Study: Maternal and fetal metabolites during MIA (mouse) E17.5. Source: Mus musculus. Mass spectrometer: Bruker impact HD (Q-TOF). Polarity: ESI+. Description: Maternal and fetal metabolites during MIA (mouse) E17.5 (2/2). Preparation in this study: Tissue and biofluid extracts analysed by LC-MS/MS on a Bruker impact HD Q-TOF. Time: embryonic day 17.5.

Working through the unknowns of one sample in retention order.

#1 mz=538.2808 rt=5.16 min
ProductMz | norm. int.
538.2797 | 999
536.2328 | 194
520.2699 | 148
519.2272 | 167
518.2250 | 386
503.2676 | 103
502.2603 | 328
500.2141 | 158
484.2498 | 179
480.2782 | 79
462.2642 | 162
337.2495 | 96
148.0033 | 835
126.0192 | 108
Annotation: Composition C26H45NNaO7S+; not identified further. A better scan would help confirm this.

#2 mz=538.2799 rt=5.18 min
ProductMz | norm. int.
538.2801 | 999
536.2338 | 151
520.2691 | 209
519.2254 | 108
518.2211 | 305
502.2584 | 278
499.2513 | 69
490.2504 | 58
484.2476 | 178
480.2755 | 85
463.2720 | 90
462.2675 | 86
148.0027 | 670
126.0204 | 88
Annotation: Ion C26H45NNaO7S+, likely [M+Na]+ of C26H45NO7S; structure open.
Chance of each structure for C26H45NO7S [M+Na]+: taurohyocholic acid, CC(CCC(=O)NCCS(=O)(=O)O)C1CCC2C3C(O)C(O)C4CC(O)CCC4(C)C3CCC12C 0.30 | CC(CCC(=O)NCCS(=O)(=O)O)C1CCC2C3C(O)CC4CC(O)CCC4(C)C3C(O)CC12C 0.04 | CC(CCC(=O)NCCS(=O)(=O)O)C1CCC2C3CC(O)C4CC(O)CCC4(C)C3CC(O)C12C 0.04 | other 0.62
Peak assignments: 538.2801 C26H45NNaO7S+ (precursor) | 520.2691 C26H43NNaO6S+ | 463.2720 C23H43O7S+ | 126.0204 C2H8NO3S+

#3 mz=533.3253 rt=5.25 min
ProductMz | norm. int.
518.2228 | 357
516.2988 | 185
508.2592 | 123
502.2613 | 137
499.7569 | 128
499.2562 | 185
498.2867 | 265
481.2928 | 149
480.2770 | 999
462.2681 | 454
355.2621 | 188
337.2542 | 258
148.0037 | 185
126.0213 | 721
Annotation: [M+NH4]+ of C26H45NO7S; a weak lead is taurohyocholic acid, CC(CCC(=O)NCCS(=O)(=O)O)C1CCC2C3C(O)C(O)C4CC(O)CCC4(C)C3CCC12C or something close to it. Class: Steroids and steroid derivatives.
Peak assignments: 516.2988 C26H46NO7S+ | 498.2867 C26H44NO6S+ | 481.2928 C22H45N2O7S+ | 480.2770 C26H42NO5S+ | 355.2621 C24H35O2+ | 337.2542 C21H37OS+ | 126.0213 C2H8NO3S+

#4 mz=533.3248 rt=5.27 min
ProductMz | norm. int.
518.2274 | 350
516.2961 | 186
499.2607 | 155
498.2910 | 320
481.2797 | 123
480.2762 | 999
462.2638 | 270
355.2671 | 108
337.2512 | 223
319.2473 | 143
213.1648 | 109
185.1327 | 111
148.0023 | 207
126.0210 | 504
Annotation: [M+NH4]+ of C26H45NO7S; a weak lead is taurohyocholic acid, CC(CCC(=O)NCCS(=O)(=O)O)C1CCC2C3C(O)C(O)C4CC(O)CCC4(C)C3CCC12C or something close to it. A better scan would help confirm this.
Chance of each structure for C26H45NO7S [M+NH4]+: taurohyocholic acid, CC(CCC(=O)NCCS(=O)(=O)O)C1CCC2C3C(O)C(O)C4CC(O)CCC4(C)C3CCC12C 0.31 | CC(CCC(=O)NCCS(=O)(=O)O)C1CCC2C3(O)CCC4CC(O)CCC4(C)C3CC(O)C12C 0.07 | CC(CCC(=O)NCCS(=O)(=O)O)C1CCC2(O)C3C(O)CC4CC(O)CCC4(C)C3CCC12C 0.06 | CC(CCC(=O)NCCS(=O)(=O)O)C1CCC2C3C(O)CC4CC(O)CCC4(C)C3(O)CCC12C 0.04 | other 0.52
Peak assignments: 516.2961 C26H46NO7S+ | 480.2762 C26H42NO5S+ | 462.2638 C26H40NO4S+ | 319.2473 C17H35O5+ | 126.0210 C2H8NO3S+

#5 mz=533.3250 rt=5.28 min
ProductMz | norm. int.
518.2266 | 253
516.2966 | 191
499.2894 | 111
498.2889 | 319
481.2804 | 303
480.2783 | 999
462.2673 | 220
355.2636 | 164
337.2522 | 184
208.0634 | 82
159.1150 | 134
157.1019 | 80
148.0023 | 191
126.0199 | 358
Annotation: Composition C26H49N2O7S+; not identified further. A better scan would help confirm this.

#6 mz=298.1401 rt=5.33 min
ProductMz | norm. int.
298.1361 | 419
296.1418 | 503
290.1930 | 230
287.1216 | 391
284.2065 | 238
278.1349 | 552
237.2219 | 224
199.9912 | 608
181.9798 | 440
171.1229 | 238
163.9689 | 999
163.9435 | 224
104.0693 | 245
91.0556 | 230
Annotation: Fragments with one fitting formula: 171.1229 C7H15N4O+, 104.0693 C4H10NO2+. Formula: undetermined. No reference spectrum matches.

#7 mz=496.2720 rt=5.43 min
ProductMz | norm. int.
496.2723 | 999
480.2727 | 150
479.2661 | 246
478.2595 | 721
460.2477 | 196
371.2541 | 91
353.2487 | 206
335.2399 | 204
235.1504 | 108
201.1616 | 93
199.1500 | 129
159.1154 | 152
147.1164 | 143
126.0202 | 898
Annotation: Ion C26H42NO6S+, likely [M+H]+ of C26H41NO6S; structure open.
Chance of each structure for C26H41NO6S [M+H]+: CC(CCC(=O)NCCS(=O)(=O)O)C1CCC2C3CCC4CC(=O)CCC4(C)C3=CC(O)C12C (in silico) 0.10 | CC(CCC(=O)NCCS(=O)(=O)O)C1CCC2C3C(=O)C=C4CC(O)CCC4(C)C3CCC12C (in silico) 0.04 | CC(CCC(=O)NCCS(=O)(=O)O)C1CCC2C3=C(C(=O)CC21C)C1(C)CCC(O)CC1CC3 (in silico) 0.04 | other 0.82
Peak assignments: 496.2723 C26H42NO6S+ (precursor) | 479.2661 C26H41NO5S+• | 478.2595 C26H40NO5S+ | 460.2477 C26H38NO4S+ | 353.2487 C21H37O2S+ | 235.1504 C15H23S+ | 199.1500 C12H23S+ | 159.1154 C12H15+ | 147.1164 C11H15+

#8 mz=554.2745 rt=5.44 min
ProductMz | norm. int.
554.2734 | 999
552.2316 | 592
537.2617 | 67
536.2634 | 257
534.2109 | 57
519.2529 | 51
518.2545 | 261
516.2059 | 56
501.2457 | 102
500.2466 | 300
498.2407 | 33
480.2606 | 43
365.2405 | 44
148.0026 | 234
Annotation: Ion C26H45NNaO8S+, likely [M+Na]+ of C26H45NO8S; structure open.

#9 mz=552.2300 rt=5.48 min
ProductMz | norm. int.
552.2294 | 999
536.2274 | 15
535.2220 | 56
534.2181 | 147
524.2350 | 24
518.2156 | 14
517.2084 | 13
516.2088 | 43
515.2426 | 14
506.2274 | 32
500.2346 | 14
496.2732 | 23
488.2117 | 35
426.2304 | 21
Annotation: Mass differences fit H2O to 534.2181, CO to 524.2350, 2 H2O to 516.2088, CH2O2 + H2O to 488.2117. Formula: undetermined. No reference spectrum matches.

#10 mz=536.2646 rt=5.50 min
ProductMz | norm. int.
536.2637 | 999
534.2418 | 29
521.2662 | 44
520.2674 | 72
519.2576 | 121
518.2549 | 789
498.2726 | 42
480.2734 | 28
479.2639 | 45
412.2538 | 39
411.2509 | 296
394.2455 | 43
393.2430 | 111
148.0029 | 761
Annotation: Composition C26H43NNaO7S+; not identified further. Class: Steroids and steroid derivatives.
Peak assignments: 536.2637 C26H43NNaO7S+ (precursor) | 411.2509 C21H40NaO4S+

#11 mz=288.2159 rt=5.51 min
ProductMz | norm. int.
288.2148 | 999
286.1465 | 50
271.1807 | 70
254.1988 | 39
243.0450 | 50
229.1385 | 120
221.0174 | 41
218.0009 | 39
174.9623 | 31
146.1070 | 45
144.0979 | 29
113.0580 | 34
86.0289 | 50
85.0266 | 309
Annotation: Composition C15H30NO4+; not identified further.

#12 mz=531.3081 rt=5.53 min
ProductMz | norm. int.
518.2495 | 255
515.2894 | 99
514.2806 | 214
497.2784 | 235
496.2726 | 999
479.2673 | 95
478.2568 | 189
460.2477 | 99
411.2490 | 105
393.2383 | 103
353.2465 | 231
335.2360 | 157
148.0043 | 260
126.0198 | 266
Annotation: Ion C26H47N2O7S+, likely [M+NH4]+ of C26H43NO7S; structure open.
Chance of each structure for C26H43NO7S [M+NH4]+: 7-oxo-taurodeoxycholate, CC(CCC(=O)NCCS(=O)(=O)O)C1CCC2C3C(=O)CC4CC(O)CCC4(C)C3CC(O)C12C 0.12 | CC(CCC(=O)NCCS(=O)(=O)O)C1CCC2C3C(O)C(=O)C4CC(O)CCC4(C)C3CCC12C (in silico) 0.07 | other 0.81
Peak assignments: 514.2806 C26H44NO7S+ | 496.2726 C26H42NO6S+ | 460.2477 C26H38NO4S+

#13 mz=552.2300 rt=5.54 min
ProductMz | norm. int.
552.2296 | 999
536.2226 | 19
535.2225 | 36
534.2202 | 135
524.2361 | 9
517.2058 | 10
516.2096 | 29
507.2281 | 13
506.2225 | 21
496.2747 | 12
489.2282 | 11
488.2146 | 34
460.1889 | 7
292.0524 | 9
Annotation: Mass differences fit CH2O2 to 506.2225. Candidate ion formulas, none certain: C27H33F3N3O6+ (75% of fragment height). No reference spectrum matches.

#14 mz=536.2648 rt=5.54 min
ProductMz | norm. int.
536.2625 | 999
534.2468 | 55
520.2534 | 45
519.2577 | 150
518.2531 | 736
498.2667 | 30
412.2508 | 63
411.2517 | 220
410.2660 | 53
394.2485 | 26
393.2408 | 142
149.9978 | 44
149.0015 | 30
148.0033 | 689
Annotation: [M+Na]+ of C26H43NO7S; a weak lead is CC(CCC(=O)NCCS(=O)(=O)O)C1CCC2C3C(O)CC4CC(O)CCC4(C)C3CC(=O)C12C or something close to it.
Peak assignments: 536.2625 C26H43NNaO7S+ (precursor) | 518.2531 C26H41NNaO6S+ | 412.2508 C22H38NO4S+ | 411.2517 C21H40NaO4S+ | 393.2408 C21H38NaO3S+ | 149.9978 C5H5NNaOS+ | 149.0015 C6H6NaOS+ | 148.0033 C2H7NNaO3S+

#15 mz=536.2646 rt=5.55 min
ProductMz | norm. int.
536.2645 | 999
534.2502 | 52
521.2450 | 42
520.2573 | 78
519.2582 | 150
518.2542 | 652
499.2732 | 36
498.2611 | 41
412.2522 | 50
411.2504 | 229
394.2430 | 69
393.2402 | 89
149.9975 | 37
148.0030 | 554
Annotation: [M+Na]+ of C26H43NO7S; a weak lead is CC(CCC(=O)NCCS(=O)(=O)O)C1CCC2C3C(O)CC4CC(O)CCC4(C)C3CC(=O)C12C or something close to it.
Peak assignments: 536.2645 C26H43NNaO7S+ (precursor) | 518.2542 C26H41NNaO6S+ | 393.2402 C21H38NaO3S+ | 149.9975 C5H5NNaOS+

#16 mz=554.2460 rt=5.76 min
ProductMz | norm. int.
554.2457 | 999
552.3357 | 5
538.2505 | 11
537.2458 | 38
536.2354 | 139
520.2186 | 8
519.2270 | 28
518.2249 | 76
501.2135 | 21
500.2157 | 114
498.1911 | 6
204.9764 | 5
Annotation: Mass differences fit H2O to 536.2354, 2 H2O to 518.2249. Formula: undetermined. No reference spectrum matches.

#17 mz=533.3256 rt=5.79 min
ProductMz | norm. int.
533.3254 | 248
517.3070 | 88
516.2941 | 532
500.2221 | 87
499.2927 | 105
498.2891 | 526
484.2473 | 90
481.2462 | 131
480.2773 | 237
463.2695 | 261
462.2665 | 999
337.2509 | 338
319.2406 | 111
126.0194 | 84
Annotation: [M+NH4]+ of C26H45NO7S; probably Taurocholic acid, CC(CCC(=O)NCCS(=O)(=O)O)C1CCC2C3C(O)CC4CC(O)CCC4(C)C3CC(O)C12C or a near isomer. Class: Steroids and steroid derivatives.
Chance of each structure for C26H45NO7S [M+NH4]+: Taurocholic acid, CC(CCC(=O)NCCS(=O)(=O)O)C1CCC2C3C(O)CC4CC(O)CCC4(C)C3CC(O)C12C 0.31 | CC(CCC(=O)NCCS(=O)(=O)O)C1CCC2C3(O)CCC4CC(O)CCC4(C)C3CC(O)C12C 0.09 | CC(CCC(=O)NCCS(=O)(=O)O)C1CCC2C3C(O)CC4CC(O)CCC4(C)C3(O)CCC12C 0.05 | CC1CC(O)CC2CC(O)C3C(CC(O)C4(C)C(C(C)CCC(=O)NCCS(=O)(=O)O)CCC34)C12 0.05 | CC(CCC(=O)NCCS(=O)(=O)O)C1C(O)CC2C3C(O)CC4CC(O)CCC4(C)C3CCC21C 0.04 | other 0.46
Peak assignments: 533.3254 C26H49N2O7S+ (precursor) | 516.2941 C26H46NO7S+ | 480.2773 C26H42NO5S+ | 462.2665 C26H40NO4S+

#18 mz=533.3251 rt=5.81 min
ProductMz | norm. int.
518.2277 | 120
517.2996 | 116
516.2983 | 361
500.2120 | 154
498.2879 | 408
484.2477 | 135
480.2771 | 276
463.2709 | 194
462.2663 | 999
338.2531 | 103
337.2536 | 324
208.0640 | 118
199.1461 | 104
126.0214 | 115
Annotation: [M+NH4]+ of C26H45NO7S; probably Taurocholic acid, CC(CCC(=O)NCCS(=O)(=O)O)C1CCC2C3C(O)CC4CC(O)CCC4(C)C3CC(O)C12C or a near isomer.
Chance of each structure for C26H45NO7S [M+NH4]+: Taurocholic acid, CC(CCC(=O)NCCS(=O)(=O)O)C1CCC2C3C(O)CC4CC(O)CCC4(C)C3CC(O)C12C 0.31 | CC(CCC(=O)NCCS(=O)(=O)O)C1CCC2C3(O)CCC4CC(O)CCC4(C)C3CC(O)C12C 0.09 | CC(CCC(=O)NCCS(=O)(=O)O)C1CCC2C3C(O)CC4CC(O)CCC4(C)C3(O)CCC12C 0.05 | CC1CC(O)CC2CC(O)C3C(CC(O)C4(C)C(C(C)CCC(=O)NCCS(=O)(=O)O)CCC34)C12 0.05 | CC(CCC(=O)NCCS(=O)(=O)O)C1C(O)CC2C3C(O)CC4CC(O)CCC4(C)C3CCC21C 0.04 | other 0.46
Peak assignments: 516.2983 C26H46NO7S+ | 498.2879 C26H44NO6S+ | 480.2771 C26H42NO5S+ | 462.2663 C26H40NO4S+ | 338.2531 C16H36NO6+ | 337.2536 C21H37OS+ | 199.1461 C15H19+ | 126.0214 C2H8NO3S+

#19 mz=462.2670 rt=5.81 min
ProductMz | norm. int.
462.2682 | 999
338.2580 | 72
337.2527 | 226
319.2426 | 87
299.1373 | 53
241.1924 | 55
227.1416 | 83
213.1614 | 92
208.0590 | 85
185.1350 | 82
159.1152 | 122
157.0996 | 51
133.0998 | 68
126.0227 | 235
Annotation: Fragments with one fitting formula: 159.1152 C12H15+, 157.0996 C12H13+, 133.0998 C10H13+. Formula: undetermined. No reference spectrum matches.

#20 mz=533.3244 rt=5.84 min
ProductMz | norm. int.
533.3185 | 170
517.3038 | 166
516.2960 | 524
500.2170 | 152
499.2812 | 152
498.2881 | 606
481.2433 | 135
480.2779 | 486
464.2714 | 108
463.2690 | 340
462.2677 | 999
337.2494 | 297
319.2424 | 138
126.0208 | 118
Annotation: Composition C26H49N2O7S+; not identified further.
Peak assignments: 533.3185 C26H49N2O7S+ (precursor) | 517.3038 C26H47NO7S+• | 516.2960 C26H46NO7S+ | 499.2812 C25H43N2O6S+ | 498.2881 C26H44NO6S+ | 480.2779 C26H42NO5S+ | 319.2424 C21H35S+ | 126.0208 C2H8NO3S+

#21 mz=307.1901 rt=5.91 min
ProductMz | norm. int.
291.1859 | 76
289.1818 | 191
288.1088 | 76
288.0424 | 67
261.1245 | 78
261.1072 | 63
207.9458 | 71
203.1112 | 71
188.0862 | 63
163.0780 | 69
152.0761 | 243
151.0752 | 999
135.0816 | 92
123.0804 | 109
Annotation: Ion C18H27O4+, likely [M+H]+ of C18H26O4; structure open.
Chance of each structure for C18H26O4 [M+H]+: 5'-Carboxy-gamma-chromanol, Cc1c(O)cc2c(c1C)OC(C)(CCCC(C)C(=O)O)CC2 0.32 | other 0.68
Peak assignments: 151.0752 C9H11O2+ | 123.0804 C8H11O+

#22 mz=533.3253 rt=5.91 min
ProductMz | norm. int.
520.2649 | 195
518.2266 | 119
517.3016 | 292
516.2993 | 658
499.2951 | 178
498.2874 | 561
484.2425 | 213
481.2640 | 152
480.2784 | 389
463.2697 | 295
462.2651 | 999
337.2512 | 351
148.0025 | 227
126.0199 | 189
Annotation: [M+NH4]+ of C26H45NO7S; probably Taurocholic acid, CC(CCC(=O)NCCS(=O)(=O)O)C1CCC2C3C(O)CC4CC(O)CCC4(C)C3CC(O)C12C or a near isomer. Class: Steroids and steroid derivatives.
Chance of each structure for C26H45NO7S [M+NH4]+: Taurocholic acid, CC(CCC(=O)NCCS(=O)(=O)O)C1CCC2C3C(O)CC4CC(O)CCC4(C)C3CC(O)C12C 0.30 | CC(CCC(=O)NCCS(=O)(=O)O)C1CCC2C3(O)CCC4CC(O)CCC4(C)C3CC(O)C12C 0.09 | CC(CCC(=O)NCCS(=O)(=O)O)C1CCC2C3C(O)CC4CC(O)CCC4(C)C3(O)CCC12C 0.05 | CC1CC(O)CC2CC(O)C3C(CC(O)C4(C)C(C(C)CCC(=O)NCCS(=O)(=O)O)CCC34)C12 0.05 | CC(CCC(=O)NCCS(=O)(=O)O)C1C(O)CC2C3C(O)CC4CC(O)CCC4(C)C3CCC21C 0.04 | other 0.47
Peak assignments: 499.2951 C26H45NO6S+• | 498.2874 C26H44NO6S+ | 462.2651 C26H40NO4S+

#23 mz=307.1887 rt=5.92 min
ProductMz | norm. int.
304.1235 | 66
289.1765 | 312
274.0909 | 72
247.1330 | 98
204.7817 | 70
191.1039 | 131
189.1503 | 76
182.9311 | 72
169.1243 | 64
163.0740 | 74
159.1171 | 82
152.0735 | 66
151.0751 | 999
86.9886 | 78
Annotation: Tentative composition C18H27O4+.
Chance of each structure for C18H26O4 [M+H]+: 5'-Carboxy-gamma-chromanol, Cc1c(O)cc2c(c1C)OC(C)(CCCC(C)C(=O)O)CC2 0.40 | other 0.60
Peak assignments: 163.0740 C10H11O2+ | 151.0751 C9H11O2+

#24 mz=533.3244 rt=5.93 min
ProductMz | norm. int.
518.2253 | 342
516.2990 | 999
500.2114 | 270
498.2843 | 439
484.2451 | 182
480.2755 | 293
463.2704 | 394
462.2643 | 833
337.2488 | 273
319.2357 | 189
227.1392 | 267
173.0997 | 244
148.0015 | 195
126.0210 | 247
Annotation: [M+NH4]+ of C26H45NO7S; a weak lead is Taurocholic acid, CC(CCC(=O)NCCS(=O)(=O)O)C1CCC2C3C(O)CC4CC(O)CCC4(C)C3CC(O)C12C or something close to it.
Peak assignments: 516.2990 C26H46NO7S+ | 498.2843 C26H44NO6S+ | 480.2755 C26H42NO5S+ | 462.2643 C26H40NO4S+ | 337.2488 C16H37N2O3S+ | 319.2357 C19H31N2O2+ | 126.0210 C2H8NO3S+

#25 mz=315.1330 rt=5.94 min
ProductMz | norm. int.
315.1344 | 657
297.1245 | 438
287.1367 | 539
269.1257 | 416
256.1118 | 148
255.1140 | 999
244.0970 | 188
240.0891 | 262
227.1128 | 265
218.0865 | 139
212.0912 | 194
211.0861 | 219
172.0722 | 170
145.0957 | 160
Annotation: Mass differences fit CO to 287.1367, CH2O2 to 269.1257. Fragments with one fitting formula: 145.0957 C6H13N2O2+. Formula: undetermined. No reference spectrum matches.

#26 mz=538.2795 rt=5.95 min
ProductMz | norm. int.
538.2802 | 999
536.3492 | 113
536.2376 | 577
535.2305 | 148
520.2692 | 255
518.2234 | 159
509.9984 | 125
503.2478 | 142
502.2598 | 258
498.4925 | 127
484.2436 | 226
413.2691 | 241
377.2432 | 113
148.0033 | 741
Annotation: [M+Na]+ of C26H45NO7S; a weak lead is Taurocholic acid, CC(CCC(=O)NCCS(=O)(=O)O)C1CCC2C3C(O)CC4CC(O)CCC4(C)C3CC(O)C12C or something close to it.
Peak assignments: 538.2802 C26H45NNaO7S+ (precursor) | 520.2692 C26H43NNaO6S+ | 148.0033 C2H7NNaO3S+

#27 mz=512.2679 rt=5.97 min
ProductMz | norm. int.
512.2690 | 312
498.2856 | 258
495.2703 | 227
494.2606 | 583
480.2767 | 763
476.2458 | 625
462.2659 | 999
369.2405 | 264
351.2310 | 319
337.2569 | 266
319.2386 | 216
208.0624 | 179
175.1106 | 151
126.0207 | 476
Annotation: Composition C26H42NO7S+; not identified further.

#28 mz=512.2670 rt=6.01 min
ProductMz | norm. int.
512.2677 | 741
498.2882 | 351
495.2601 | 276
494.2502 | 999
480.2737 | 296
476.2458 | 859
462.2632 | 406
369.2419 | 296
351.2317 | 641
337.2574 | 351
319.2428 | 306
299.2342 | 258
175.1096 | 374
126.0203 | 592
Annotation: Ion C26H42NO7S+, likely [M+H]+ of C26H41NO7S; structure open.
Peak assignments: 512.2677 C26H42NO7S+ (precursor) | 495.2601 C26H41NO6S+• | 476.2458 C26H38NO5S+ | 369.2419 C24H33O3+ | 337.2574 C17H37O6+ | 319.2428 C21H35S+ | 299.2342 C21H31O+ | 126.0203 C2H8NO3S+

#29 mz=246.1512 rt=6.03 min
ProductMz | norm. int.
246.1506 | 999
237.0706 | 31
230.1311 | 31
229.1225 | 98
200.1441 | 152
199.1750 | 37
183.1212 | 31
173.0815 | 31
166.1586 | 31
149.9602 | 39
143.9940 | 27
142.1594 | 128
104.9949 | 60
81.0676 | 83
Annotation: Tentative composition C12H24NO2S+. A better scan would help confirm this.
